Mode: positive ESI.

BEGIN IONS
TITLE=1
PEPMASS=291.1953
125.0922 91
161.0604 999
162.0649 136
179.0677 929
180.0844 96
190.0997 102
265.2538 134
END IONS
Likely Octinoxate, CCCCC(CC)COC(=O)C=Cc1ccc(OC)cc1 or a close isomer (C18H26O3, [M+H]+). Retention 426 s.

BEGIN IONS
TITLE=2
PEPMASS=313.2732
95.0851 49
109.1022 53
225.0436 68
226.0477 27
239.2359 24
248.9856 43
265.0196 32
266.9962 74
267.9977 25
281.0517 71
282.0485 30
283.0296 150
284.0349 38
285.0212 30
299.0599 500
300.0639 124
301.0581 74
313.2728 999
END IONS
Small ions: 109.1022 C8H13+, 95.0851 C7H11+. Retention 427 s.

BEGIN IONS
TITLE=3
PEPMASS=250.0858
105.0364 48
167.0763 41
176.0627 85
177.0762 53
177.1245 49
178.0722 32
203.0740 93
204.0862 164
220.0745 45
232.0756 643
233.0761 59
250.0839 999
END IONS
Likely formula C16H11NO2 ([M+H]+, ion C16H12NO2+). This scan alone may not settle the call. Estimated probability 0.92. Retention 434 s.
Peak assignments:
176.0627 C14H8+•
203.0740 C15H9N+•
220.0745 C15H10NO+ loss of CH2O
232.0756 C16H10NO+ loss of H2O
250.0839 precursor

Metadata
Organism: Homo sapiens
MS platform: maXis
Preparation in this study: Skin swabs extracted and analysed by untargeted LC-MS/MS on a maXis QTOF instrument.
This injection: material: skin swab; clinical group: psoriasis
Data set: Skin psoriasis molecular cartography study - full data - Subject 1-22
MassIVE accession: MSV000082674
